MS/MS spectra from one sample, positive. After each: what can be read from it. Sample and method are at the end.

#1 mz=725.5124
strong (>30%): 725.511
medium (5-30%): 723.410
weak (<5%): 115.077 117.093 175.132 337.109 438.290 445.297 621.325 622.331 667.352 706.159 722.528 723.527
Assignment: Low-mass fragments fit 117.093 C6H13O2+, 115.077 C6H11O2+. No confident formula. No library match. Retention time: 560 s.

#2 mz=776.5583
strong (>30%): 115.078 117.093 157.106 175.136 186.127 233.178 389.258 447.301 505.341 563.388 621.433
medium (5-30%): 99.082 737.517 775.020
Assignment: Ion formula probably C43H80NNaO7P+. Retention time: 567 s.
Peak assignments: 99.082: C6H11O+; 117.093: C6H13O2+

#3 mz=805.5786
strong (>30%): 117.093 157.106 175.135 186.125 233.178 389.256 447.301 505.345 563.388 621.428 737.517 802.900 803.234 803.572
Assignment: Mass differences fit C5H8 to 737.517. No confident formula. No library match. Retention time: 580 s.

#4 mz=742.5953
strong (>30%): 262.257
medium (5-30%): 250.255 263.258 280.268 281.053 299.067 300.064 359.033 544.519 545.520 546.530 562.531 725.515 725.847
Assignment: Mass differences fit C6H12O6 to 562.531. No confident formula. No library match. Retention time: 601 s.

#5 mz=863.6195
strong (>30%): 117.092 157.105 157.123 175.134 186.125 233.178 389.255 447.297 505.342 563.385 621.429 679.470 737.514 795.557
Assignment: Mass differences fit C5H8 to 795.557. No confident formula. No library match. Retention time: 606 s.

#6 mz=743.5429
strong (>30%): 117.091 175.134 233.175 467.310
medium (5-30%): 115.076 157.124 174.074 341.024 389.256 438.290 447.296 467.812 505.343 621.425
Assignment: No confident formula. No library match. Retention time: 634 s.

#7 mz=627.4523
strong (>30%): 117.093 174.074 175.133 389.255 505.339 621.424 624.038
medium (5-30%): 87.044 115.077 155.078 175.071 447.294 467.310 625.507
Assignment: Low-mass fragments fit 117.093 C6H13O2+, 87.044 C4H7O2+. No confident formula. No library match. Retention time: 643 s.

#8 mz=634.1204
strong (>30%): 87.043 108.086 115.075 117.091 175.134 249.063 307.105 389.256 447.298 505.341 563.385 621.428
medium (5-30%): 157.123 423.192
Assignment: Low-mass fragments fit 87.043 C4H7O2+. No confident formula. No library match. Retention time: 650 s.

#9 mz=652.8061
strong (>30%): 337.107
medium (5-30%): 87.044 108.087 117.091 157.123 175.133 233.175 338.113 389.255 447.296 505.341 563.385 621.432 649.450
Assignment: Low-mass fragments fit 87.044 C4H7O2+. No confident formula. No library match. Retention time: 679 s.

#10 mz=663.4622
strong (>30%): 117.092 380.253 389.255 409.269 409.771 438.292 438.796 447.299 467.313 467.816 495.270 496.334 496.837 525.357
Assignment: Ion formula probably C42H64O4P+. A better scan would help confirm this. Retention time: 688 s.

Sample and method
MS platform: maXis
Run type: blank
Method: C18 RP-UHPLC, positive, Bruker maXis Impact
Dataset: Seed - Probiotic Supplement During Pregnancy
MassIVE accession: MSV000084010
